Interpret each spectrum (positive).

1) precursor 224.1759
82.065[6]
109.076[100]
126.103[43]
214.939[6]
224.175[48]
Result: C12H22N3O+; most likely C12H21N3O as [M+H]+. No structure assigned. RT = 2.1 min.
Fragment ions: 82.065 = C5H8N+; 109.076 = C6H9N2+; 126.103 = C6H12N3+; 224.175 = precursor
Ranked candidates for C12H21N3O [M+H]+: CCCCCC(=O)NC(C)Cc1cnc[nH]1 (in silico) 0.09; N-[3-(1H-imidazol-2-yl)propyl]hexanamide, CCCCCC(=O)NCCCc1ncc[nH]1 0.05; OC1(CCCCc2cnc[nH]2)CCNCC1 (in silico) 0.03; none of these 0.83

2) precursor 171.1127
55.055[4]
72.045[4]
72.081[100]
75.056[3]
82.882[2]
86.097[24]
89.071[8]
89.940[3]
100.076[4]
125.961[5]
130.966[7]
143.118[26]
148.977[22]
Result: C8H15N2O2+; most likely C8H14N2O2 as [M+H]+. No structure assigned. RT = 2.1 min.
Fragment ions: 72.081 = C4H10N+; 86.097 = C5H12N+; 89.071 = C3H9N2O+; 100.076 = C5H10NO+; 143.118 = C7H15N2O+
Ranked candidates for C8H14N2O2 [M+H]+: 2-methyl-5-propan-2-yl-2,5-dihydropyrazine-3,6-diol, CC1N=C(O)C(C(C)C)N=C1O 0.10; 3-(2-methylpropyl)piperazine-2,5-dione, CC(C)CC1NC(=O)CNC1=O 0.04; none of these 0.86

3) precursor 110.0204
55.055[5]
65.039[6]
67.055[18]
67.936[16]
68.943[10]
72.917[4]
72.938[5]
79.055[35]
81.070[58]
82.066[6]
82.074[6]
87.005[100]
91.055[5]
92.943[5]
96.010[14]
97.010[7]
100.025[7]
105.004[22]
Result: Likely magnesium adduct ion: MgC2H4N3O+. A better scan would help confirm this. RT = 2.1 min

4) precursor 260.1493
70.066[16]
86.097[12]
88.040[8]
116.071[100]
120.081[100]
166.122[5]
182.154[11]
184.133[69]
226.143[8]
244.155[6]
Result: Tentative composition C12H22NO5+. RT = 2.1 min.
Fragment ions: 70.066 = C4H8N+; 86.097 = C5H12N+; 88.040 = C3H6NO2+; 116.071 = C5H10NO2+; 120.081 = C8H10N+; 182.154 = C11H20NO+; 184.133 = C10H18NO2+

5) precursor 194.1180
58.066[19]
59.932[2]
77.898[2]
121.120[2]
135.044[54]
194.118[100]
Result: Tentative composition C11H16NO2+. RT = 2.2 min.
Fragment ions: 58.066 = C3H8N+; 135.044 = C8H7O2+; 194.118 = precursor
Ranked candidates for C11H15NO2 [M+H]+: 1,3-Benzodioxolylbutanamine, CCC(N)Cc1ccc2c(c1)OCO2 0.12; none of these 0.88

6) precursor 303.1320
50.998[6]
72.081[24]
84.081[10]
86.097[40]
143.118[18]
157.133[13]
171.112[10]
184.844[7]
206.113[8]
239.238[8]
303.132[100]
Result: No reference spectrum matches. Formula: undetermined. Fragments with one fitting formula: 143.118 C7H15N2O+, 86.097 C5H12N+, 84.081 C5H10N+, 72.081 C4H10N+. RT = 2.2 min

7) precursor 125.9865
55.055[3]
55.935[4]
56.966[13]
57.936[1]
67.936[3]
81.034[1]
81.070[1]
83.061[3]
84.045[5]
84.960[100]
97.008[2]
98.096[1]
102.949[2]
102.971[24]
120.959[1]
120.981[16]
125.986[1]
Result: Likely calcium adduct ion: CaC3H4NO2+. RT = 2.2 min

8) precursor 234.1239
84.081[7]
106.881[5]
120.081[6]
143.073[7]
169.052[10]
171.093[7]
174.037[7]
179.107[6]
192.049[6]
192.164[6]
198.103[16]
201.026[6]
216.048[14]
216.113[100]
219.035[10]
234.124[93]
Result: Tentative composition C12H16N3O2+. RT = 2.2 min.
Fragment ions: 84.081 = C5H10N+; 120.081 = C8H10N+; 171.093 = C11H11N2+; 179.107 = C11H15O2+; 198.103 = C12H12N3+; 216.113 = C12H14N3O+; 234.124 = precursor

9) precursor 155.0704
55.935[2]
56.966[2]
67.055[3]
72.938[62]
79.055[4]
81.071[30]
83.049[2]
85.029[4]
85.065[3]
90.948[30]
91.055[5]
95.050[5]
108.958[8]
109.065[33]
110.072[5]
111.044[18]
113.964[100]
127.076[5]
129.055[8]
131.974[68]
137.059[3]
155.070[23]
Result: Ion formula C8H11O3+; adduct and structure open. Some main peaks are unassigned, so the spectrum may be mixed. RT = 2.2 min

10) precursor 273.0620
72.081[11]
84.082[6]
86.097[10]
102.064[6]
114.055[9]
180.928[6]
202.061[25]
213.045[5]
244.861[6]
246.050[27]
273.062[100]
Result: Tentative composition C12H9N4O4+. A better scan would help confirm this. RT = 2.3 min

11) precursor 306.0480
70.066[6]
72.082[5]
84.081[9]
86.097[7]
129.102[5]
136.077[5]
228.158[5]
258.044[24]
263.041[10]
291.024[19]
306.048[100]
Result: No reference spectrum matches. Formula: undetermined. Mass differences fit CH4S to 258.044. Fragments with one fitting formula: 86.097 C5H12N+, 84.081 C5H10N+. RT = 2.3 min

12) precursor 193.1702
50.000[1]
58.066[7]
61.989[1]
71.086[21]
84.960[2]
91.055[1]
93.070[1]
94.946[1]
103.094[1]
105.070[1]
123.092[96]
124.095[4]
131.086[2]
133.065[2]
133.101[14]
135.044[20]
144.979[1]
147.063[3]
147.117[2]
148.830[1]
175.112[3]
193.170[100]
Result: Tentative composition C12H21N2+. RT = 2.3 min.
Fragment ions: 58.066 = C3H8N+; 71.086 = C5H11+; 123.092 = C7H11N2+; 133.101 = C10H13+; 193.170 = precursor

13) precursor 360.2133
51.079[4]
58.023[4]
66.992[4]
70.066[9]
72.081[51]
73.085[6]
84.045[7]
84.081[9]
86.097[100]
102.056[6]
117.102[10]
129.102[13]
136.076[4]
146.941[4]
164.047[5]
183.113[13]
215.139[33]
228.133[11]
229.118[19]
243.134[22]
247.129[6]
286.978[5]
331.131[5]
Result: Tentatively Ile-Glu-Val, CCC(C)C(N)C(=O)NC(CCC(=O)O)C(=O)NC(C(=O)O)C(C)C or a related isomer (C16H29N3O6, [M+H]+). RT = 2.3 min.
Fragment ions: 70.066 = C4H8N+; 72.081 = C4H10N+; 84.045 = C4H6NO+; 84.081 = C5H10N+; 86.097 = C5H12N+; 102.056 = C4H8NO2+; 117.102 = C5H13N2O+; 129.102 = C6H13N2O+; 136.076 = C8H10NO+; 183.113 = C9H15N2O2+; 215.139 = C10H19N2O3+; 229.118 = C10H17N2O4+; 243.134 = C11H19N2O4+; 247.129 = C10H19N2O5+
Ranked candidates for C16H29N3O6 [M+H]+: Ile-Glu-Val, CCC(C)C(N)C(=O)NC(CCC(=O)O)C(=O)NC(C(=O)O)C(C)C 0.43; Leu-Glu-Val, CC(C)CC(N)C(=O)NC(CCC(=O)O)C(=O)NC(C(=O)O)C(C)C 0.09; none of these 0.48

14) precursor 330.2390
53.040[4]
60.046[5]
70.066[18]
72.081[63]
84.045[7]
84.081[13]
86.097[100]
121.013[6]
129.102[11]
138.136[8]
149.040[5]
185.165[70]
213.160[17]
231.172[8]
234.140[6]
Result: C16H32N3O4+; most likely C16H31N3O4 as [M+H]+. No structure assigned. RT = 2.3 min.
Fragment ions: 70.066 = C4H8N+; 72.081 = C4H10N+; 84.045 = C4H6NO+; 84.081 = C5H10N+; 86.097 = C5H12N+; 129.102 = C6H13N2O+; 185.165 = C10H21N2O+; 213.160 = C11H21N2O2+
Ranked candidates for C16H31N3O4 [M+H]+: Leu-Val-Val, CC(C)CC(N)C(=O)NC(C(=O)NC(C(=O)O)C(C)C)C(C)C 0.11; Ile-Val-Val, CCC(C)C(N)C(=O)NC(C(=O)NC(C(=O)O)C(C)C)C(C)C 0.05; Val-Ile-Val, CCC(C)C(NC(=O)C(N)C(C)C)C(=O)NC(C(=O)O)C(C)C 0.05; Val-Leu-Val, CC(C)CC(NC(=O)C(N)C(C)C)C(=O)NC(C(=O)O)C(C)C 0.03; none of these 0.76

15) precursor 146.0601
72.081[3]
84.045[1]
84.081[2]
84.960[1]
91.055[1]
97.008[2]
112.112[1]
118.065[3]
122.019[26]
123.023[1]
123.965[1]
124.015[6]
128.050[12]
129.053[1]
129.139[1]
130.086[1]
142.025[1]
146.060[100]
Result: Ion formula C9H8NO+; adduct and structure open. RT = 2.3 min

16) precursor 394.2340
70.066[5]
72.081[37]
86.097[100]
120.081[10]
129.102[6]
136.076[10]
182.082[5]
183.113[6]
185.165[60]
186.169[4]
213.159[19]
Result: Tentatively Leu-Val-Tyr, CC(C)CC(N)C(=O)NC(C(=O)NC(Cc1ccc(O)cc1)C(=O)O)C(C)C or a related isomer (C20H31N3O5, [M+H]+). Class: Polypeptides. RT = 2.3 min.
Fragment ions: 70.066 = C4H8N+; 72.081 = C4H10N+; 86.097 = C5H12N+; 120.081 = C8H10N+; 129.102 = C6H13N2O+; 136.076 = C8H10NO+; 182.082 = C9H12NO3+; 183.113 = C9H15N2O2+; 185.165 = C10H21N2O+
Ranked candidates for C20H31N3O5 [M+H]+: Leu-Val-Tyr, CC(C)CC(N)C(=O)NC(C(=O)NC(Cc1ccc(O)cc1)C(=O)O)C(C)C 0.41; Ile-Val-Tyr, CCC(C)C(N)C(=O)NC(C(=O)NC(Cc1ccc(O)cc1)C(=O)O)C(C)C 0.12; none of these 0.47

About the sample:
Organism: Rattus norvegicus
Instrument: Q Exactive
Sample: method: C18 reverse phase, positive mode, Q Exactive; sleep: ad libitum; latitude and longitude as deposited: 42.06 N, 87.67 W; strain: Sprague Dawley; extract: methanol-water methanol-water (1:1); material: feces; treatment: control diet; time: time point 4
Study: ONR Primary - Stool and Plasma
